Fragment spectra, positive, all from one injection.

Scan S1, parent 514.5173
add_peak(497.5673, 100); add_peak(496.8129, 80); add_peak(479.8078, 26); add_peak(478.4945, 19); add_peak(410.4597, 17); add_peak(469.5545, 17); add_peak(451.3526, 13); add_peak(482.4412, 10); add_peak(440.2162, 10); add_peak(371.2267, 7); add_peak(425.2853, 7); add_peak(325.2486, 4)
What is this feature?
Tentative composition C32H68NO3+. This scan alone may not settle the call. Some main peaks are unassigned, so the spectrum may be mixed. Observed at 63.9 min.

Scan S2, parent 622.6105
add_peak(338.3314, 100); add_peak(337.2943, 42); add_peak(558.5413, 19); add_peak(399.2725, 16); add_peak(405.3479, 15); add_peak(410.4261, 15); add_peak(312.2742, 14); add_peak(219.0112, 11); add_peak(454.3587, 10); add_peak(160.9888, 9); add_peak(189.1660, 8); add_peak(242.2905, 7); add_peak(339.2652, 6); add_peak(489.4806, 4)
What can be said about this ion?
Tentative composition C40H80NO3+. This scan alone may not settle the call. Observed at 63.9 min.

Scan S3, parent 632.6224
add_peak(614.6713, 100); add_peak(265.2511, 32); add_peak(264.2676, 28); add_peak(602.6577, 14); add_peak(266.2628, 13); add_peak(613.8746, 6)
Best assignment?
Composition C42H80NO2+; not identified further. What was isolated is the M+2 isotope of that ion. Observed at 63.9 min.

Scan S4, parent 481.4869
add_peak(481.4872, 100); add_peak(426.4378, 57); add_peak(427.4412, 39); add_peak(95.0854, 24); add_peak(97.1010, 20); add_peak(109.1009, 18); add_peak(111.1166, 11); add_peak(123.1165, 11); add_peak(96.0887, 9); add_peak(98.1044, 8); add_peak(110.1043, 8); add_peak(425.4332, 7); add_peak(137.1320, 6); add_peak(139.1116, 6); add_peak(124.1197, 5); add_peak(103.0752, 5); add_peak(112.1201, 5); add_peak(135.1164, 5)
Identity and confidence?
By mass alone: 139.1116 C9H15O+, 137.1320 C10H17+, 135.1164 C10H15+, 123.1165 C9H15+, 111.1166 C8H15+, 109.1009 C8H13+, 103.0752 C5H11O2+, 97.1010 C7H13+, 95.0854 C7H11+. No confident formula. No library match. Observed at 63.9 min.

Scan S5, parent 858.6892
add_peak(183.9754, 100); add_peak(674.4969, 29); add_peak(184.9889, 17); add_peak(816.7681, 13); add_peak(772.5425, 11); add_peak(761.6489, 6); add_peak(595.2011, 5); add_peak(652.5399, 5) [C39H75NO4P+]
Best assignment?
Tentative composition C49H97NO8P+. This scan alone may not settle the call. Estimated probability 0.72. Observed at 63.9 min.

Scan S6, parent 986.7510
add_peak(602.4898, 100); add_peak(504.5133, 74) [C34H66NO+]; add_peak(282.2787, 45) [C18H36NO+]; add_peak(385.2733, 14) [C25H37O3+]; add_peak(279.2676, 10) [C19H35O+]; add_peak(584.4796, 5) [C34H67NO4P+]; add_peak(121.1010, 4) [C9H13+]; add_peak(95.0855, 4) [C7H11+]
What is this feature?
Tentative composition C59H105NO8P+. Estimated probability 0.59. Observed at 63.9 min.
Candidates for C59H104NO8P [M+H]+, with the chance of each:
  CCC=CCC=CCC=CCC=CCC=CCC=CCCC(=O)OC(COC=CCCCCCCCCCCCCCC)COP(=O)(O)OCCNC(=O)CCCCCCCCCCCCCCC, p=0.41
  something else, p=0.59

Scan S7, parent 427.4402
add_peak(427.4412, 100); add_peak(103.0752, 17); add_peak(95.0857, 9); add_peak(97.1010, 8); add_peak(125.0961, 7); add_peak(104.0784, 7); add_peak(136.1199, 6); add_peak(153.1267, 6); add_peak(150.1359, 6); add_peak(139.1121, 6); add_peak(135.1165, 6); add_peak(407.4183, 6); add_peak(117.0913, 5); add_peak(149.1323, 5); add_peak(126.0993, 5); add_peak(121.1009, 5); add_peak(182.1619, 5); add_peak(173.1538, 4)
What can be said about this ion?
By mass alone: 173.1538 C10H21O2+, 149.1323 C11H17+, 139.1121 C9H15O+, 135.1165 C10H15+, 125.0961 C8H13O+, 121.1009 C9H13+, 117.0913 C6H13O2+, 103.0752 C5H11O2+, 97.1010 C7H13+, 95.0857 C7H11+. No confident formula. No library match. Observed at 64.0 min.

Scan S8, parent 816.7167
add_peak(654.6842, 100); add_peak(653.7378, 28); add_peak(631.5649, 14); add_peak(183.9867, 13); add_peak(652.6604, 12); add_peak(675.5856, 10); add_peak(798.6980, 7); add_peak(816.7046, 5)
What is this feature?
Tentative composition C48H96NO8+. What was isolated is the M+2 isotope of that ion. Observed at 64.1 min.

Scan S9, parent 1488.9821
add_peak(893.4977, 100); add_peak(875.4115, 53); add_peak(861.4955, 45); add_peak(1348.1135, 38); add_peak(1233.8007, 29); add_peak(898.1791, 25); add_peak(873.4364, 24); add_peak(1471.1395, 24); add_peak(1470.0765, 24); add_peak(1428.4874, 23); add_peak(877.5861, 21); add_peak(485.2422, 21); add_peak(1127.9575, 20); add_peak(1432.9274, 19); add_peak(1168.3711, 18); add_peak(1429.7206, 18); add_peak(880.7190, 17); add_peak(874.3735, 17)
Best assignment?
Tentative composition C83H144NO17P2+. Some main peaks are unassigned, so the spectrum may be mixed. Observed at 64.1 min.

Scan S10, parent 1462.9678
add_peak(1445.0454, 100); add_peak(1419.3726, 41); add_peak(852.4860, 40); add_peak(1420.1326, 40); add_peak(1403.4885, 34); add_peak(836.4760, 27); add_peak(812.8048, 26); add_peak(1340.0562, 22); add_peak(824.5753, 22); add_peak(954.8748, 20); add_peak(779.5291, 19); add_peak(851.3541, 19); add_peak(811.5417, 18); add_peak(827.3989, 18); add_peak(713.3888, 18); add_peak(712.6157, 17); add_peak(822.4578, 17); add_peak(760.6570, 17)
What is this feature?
Tentative composition C81H142NO17P2+. Some main peaks are unassigned, so the spectrum may be mixed. Observed at 64.1 min.

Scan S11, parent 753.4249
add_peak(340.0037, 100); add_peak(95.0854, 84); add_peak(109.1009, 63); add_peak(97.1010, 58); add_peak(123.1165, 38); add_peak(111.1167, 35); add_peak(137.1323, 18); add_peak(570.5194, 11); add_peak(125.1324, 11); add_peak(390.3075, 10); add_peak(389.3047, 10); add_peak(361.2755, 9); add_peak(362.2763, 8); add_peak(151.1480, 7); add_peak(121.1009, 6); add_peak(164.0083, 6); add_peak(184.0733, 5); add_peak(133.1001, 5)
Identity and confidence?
By mass alone: 151.1480 C11H19+, 137.1323 C10H17+, 125.1324 C9H17+, 123.1165 C9H15+, 121.1009 C9H13+, 111.1167 C8H15+, 109.1009 C8H13+, 97.1010 C7H13+, 95.0854 C7H11+. No confident formula. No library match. Observed at 64.1 min.

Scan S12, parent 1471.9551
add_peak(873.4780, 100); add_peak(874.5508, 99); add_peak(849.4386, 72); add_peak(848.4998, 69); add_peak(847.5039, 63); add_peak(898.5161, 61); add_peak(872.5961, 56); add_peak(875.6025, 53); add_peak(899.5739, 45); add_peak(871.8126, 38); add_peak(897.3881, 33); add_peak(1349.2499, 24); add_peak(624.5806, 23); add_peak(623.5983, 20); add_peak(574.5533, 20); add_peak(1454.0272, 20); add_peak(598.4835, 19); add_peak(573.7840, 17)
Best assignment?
Tentative composition C81H142NaO17P2+. This scan alone may not settle the call. Some main peaks are unassigned, so the spectrum may be mixed. Observed at 64.2 min.

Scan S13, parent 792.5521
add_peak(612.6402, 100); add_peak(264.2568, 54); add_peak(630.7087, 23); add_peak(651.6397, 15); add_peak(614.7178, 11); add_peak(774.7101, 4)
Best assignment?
Tentative composition C45H79NO8P+. Some main peaks are unassigned, so the spectrum may be mixed. Observed at 64.2 min.

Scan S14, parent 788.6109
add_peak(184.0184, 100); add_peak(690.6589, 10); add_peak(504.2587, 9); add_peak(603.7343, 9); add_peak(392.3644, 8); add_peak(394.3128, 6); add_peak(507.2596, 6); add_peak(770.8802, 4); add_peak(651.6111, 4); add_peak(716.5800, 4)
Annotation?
Tentative composition C44H87NO8P+. This scan alone may not settle the call. Some main peaks are unassigned, so the spectrum may be mixed. Observed at 64.3 min.

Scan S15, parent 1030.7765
add_peak(651.5338, 100); add_peak(282.2788, 88) [C18H36NO+]; add_peak(623.5022, 80); add_peak(310.3100, 68) [C20H40NO+]; add_peak(95.0855, 23) [C7H11+]; add_peak(91.0542, 17) [C7H7+]; add_peak(131.0853, 17) [C10H11+]; add_peak(109.1011, 16) [C8H13+]; add_peak(119.0854, 14) [C9H11+]; add_peak(105.0698, 13) [C8H9+]; add_peak(93.0698, 12) [C7H9+]; add_peak(117.0697, 12) [C9H9+]; add_peak(145.1009, 11) [C11H13+]; add_peak(133.1010, 9) [C10H13+]; add_peak(97.1011, 8) [C7H13+]; add_peak(341.3043, 8) [C21H41O3+]; add_peak(107.0854, 8) [C8H11+]; add_peak(123.1166, 7) [C9H15+]
Best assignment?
Tentative composition C61H109NO9P+. This scan alone may not settle the call. Estimated probability 0.70. Observed at 64.3 min.
Candidates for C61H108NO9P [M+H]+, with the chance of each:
  CCC=CCC=CCC=CCCCCCCCCCC(=O)OCC(COP(=O)(O)OCCNC(=O)CCCCCCCCCCCCCCC)OC(=O)CCCCCCCCCC=CCC=CCC=CCC, p=0.06
  CCC=CCC=CCC=CCC=CCC=CCC=CCCCCCCCCCCCCCCCCC(=O)OCC(COP(=O)(O)OCCNC(=O)CCCCCCCCCCCCCCC)OC(=O)CCC, p=0.03
  CCC=CCC=CCC=CCCCCCCCCCC(=O)OC(COC(=O)CCCCCCC=CCC=CCC=CCCCCC)COP(=O)(O)OCCNC(=O)CCCCCCCCCCCCCCC, p=0.03
  something else, p=0.88

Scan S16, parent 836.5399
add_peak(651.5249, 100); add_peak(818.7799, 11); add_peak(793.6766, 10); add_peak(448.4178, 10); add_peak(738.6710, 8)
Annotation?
Tentative composition C46H79NO10P+. Estimated probability 0.81. Observed at 64.4 min.

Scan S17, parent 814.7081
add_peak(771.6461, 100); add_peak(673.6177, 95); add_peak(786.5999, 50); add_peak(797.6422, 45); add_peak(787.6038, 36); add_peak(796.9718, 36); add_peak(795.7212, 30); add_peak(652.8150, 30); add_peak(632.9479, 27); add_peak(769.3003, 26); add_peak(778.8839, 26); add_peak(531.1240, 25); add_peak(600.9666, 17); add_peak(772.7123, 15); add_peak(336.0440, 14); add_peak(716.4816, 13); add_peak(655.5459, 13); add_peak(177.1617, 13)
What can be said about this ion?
Tentative composition C48H96NO8+. This scan alone may not settle the call. Observed at 64.4 min.

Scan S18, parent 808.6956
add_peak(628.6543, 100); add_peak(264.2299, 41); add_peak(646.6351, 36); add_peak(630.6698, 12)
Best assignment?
Composition C49H94NO7+; not identified further. This scan alone may not settle the call. Observed at 64.4 min.

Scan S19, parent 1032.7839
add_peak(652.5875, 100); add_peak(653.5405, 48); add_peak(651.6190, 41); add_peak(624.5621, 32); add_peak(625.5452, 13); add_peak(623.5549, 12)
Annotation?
Tentative composition C61H109NO9P+. What was isolated is the M+2 isotope of that ion. Estimated probability 0.63. Observed at 64.5 min.

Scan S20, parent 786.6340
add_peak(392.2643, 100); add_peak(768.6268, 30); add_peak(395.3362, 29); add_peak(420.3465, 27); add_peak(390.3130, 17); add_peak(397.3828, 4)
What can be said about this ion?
Composition C45H89NO7P+; not identified further. This scan alone may not settle the call. Observed at 64.6 min.

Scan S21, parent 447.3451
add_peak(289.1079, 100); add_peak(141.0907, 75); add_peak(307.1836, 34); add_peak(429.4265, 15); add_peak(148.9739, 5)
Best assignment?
Tentative composition C28H47O4+. This scan alone may not settle the call. Some main peaks are unassigned, so the spectrum may be mixed. Observed at 64.6 min.

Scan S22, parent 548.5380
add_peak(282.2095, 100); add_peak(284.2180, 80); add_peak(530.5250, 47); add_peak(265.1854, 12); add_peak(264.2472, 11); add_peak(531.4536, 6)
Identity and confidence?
Composition C36H70NO2+; not identified further. This scan alone may not settle the call. Some main peaks are unassigned, so the spectrum may be mixed. Observed at 64.6 min.

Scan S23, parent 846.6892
add_peak(183.9998, 100) [C3H7NO6P+]; add_peak(594.5065, 9) [C36H68NO5+]; add_peak(428.9962, 8); add_peak(593.3807, 5)
Identity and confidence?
Tentative composition C48H97NO8P+. This scan alone may not settle the call. Estimated probability 0.72. Observed at 64.7 min.

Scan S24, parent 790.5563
add_peak(184.0728, 100) [C5H15NO4P+]; add_peak(185.0768, 13); add_peak(649.5147, 12) [C36H74O7P+]; add_peak(186.0769, 6); add_peak(164.0079, 6)
What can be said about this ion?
A weak lead: PS 36:1, C42H80NO10P, [M+H]+. The call may need more than this one scan. Estimated probability 0.58. Observed at 64.7 min.

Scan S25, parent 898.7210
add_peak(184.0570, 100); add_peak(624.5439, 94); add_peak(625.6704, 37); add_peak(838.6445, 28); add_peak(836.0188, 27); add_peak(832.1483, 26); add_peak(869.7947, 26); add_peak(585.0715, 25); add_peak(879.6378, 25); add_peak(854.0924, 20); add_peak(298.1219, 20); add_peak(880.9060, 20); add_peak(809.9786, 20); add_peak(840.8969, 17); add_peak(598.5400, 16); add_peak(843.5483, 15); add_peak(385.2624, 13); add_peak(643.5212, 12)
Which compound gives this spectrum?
Tentative composition C52H101NO8P+. This scan alone may not settle the call. Observed at 64.7 min.

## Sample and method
Sample origin: Mus musculus
MS platform: LTQ Orbitrap Velos
Run details: time: 2 days; strain: C57BL/6J; extract: MPLEx chloroform/methanol, lipid phase; material: brain cortex; treatment: wild-type West Nile virus; method: LC-MS/MS lipidomics, positive mode, C18 150 mm
Data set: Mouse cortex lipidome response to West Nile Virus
Keywords: omics, lipidomics, WNV
Repository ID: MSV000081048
